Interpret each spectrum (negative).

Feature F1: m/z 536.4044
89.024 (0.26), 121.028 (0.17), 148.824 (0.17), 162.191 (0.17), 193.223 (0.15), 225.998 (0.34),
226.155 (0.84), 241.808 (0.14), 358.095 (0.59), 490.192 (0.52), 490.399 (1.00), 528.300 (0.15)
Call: Mass differences fit CH2O2 to 490.399. The spectrum may be mixed. Retention 3.2 min. CE 35.

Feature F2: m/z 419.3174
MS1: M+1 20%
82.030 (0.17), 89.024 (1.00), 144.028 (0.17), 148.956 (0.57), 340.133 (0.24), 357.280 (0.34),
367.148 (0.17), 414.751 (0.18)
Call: Unknown. Retention 3.2 min. CE 35.

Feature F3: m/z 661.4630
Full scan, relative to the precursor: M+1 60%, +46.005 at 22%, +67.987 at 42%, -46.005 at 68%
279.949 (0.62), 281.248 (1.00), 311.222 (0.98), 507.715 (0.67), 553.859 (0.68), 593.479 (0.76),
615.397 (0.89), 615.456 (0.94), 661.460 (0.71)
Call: Tentative composition C37H66NaO8-. Another ion of the same compound would help confirm this. Retention 3.3 min. CE 35.
Peaks: m/z 661.460 C37H66NaO8- precursor | m/z 615.456 C36H64NaO6- loss of CH2O2

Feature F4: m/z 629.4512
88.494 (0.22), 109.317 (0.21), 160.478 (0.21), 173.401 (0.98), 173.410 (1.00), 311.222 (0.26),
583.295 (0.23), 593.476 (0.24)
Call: The ion is C36H66ClO6-. Another ion of the same compound would help confirm this. Much of the strong signal is not assigned to this ion. Retention 3.4 min. CE 35.

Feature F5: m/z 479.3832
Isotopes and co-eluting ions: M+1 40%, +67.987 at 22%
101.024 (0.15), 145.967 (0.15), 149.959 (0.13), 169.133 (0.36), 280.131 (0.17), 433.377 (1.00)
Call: Mass differences fit CH2O2 to 433.377. Ranked ion formulas (unconfirmed): C28H51N2O4- (63% of fragment height). Under C28H51N2O4-: fragment formulas: 433.377 C27H49N2O2-, 169.133 C9H17N2O-, 101.024 C4H5O3-. Retention 4.1 min. CE 35.

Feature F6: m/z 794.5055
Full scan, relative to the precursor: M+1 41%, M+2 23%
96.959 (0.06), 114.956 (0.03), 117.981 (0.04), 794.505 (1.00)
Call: Tentative composition C40H76NO12S-. Retention 4.1 min. CE 35.

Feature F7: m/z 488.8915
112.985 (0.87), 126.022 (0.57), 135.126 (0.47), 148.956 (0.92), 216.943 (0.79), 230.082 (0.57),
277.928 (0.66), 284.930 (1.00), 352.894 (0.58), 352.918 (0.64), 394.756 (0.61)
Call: Likely inorganic or metal-containing ion. The spectrum may be mixed. Retention 4.5 min. CE 35.

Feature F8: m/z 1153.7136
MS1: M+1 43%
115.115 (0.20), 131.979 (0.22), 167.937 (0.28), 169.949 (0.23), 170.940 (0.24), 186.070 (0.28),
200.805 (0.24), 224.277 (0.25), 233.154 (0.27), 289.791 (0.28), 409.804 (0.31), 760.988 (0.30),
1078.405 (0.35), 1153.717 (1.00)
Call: Tentative composition C57H103N2O21-. The selected precursor is its M+2 isotope peak. Retention 4.5 min. CE 35.

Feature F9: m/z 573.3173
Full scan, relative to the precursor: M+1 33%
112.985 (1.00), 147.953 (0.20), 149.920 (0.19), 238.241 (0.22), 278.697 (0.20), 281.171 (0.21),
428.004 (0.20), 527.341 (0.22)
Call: Tentative composition C34H46NaO6-. Another ion of the same compound would help confirm this. Much of the strong signal is not assigned to this ion. Retention 4.7 min. CE 35.

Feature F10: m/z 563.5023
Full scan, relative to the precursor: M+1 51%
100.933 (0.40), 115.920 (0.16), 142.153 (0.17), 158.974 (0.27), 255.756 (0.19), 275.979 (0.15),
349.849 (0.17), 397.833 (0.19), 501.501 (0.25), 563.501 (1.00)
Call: Likely inorganic or metal-containing ion. Retention 5.1 min. CE 35.

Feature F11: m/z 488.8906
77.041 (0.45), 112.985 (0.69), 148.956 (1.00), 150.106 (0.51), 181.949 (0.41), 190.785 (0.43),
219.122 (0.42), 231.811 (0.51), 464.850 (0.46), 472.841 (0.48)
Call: Likely inorganic or metal-containing ion. The spectrum may be mixed. Retention 5.1 min. CE 35.

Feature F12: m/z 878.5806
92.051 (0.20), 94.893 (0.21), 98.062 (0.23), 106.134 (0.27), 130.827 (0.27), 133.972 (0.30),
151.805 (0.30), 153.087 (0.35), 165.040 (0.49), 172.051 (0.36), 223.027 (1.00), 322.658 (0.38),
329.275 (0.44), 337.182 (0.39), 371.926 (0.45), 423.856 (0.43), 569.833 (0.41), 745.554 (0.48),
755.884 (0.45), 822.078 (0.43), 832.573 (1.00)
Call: Mass differences fit CH2O2 to 832.573. The spectrum may be mixed. Retention 5.3 min. CE 35.

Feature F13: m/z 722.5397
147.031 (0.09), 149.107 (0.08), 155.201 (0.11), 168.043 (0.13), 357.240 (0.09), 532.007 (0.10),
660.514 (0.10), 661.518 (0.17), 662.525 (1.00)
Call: Ranked ion formulas (unconfirmed): C38H76NO11- (82% of fragment height). Retention 5.3 min. CE 35.

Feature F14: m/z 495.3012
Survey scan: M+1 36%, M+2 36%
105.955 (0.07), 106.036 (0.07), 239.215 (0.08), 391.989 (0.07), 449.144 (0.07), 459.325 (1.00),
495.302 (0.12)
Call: Mass differences fit HCl to 459.325. Ranked ion formulas (unconfirmed): C32H44ClO2- (42% of fragment height). Retention 5.3 min. CE 35.

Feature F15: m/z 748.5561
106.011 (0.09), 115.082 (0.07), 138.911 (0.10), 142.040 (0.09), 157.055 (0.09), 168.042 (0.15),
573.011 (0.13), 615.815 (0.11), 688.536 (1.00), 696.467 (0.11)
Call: A weak lead: HexCer 32:0;O3, C38H75NO9, [M+CH3COO]-. Retention 5.4 min. CE 35.
Peaks: m/z 688.536 C38H74NO9- loss of C2H4O2

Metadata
Organism: Homo sapiens
Acquired on: Obitrap ID-X Tribrid
Clinical group: deceased body donor
Time: 2-10 days (fresh, pre-placement)
Decomposition stage: Fresh
Material: tibial bone
Method: HILIC, negative ESI, metabolomics
Title: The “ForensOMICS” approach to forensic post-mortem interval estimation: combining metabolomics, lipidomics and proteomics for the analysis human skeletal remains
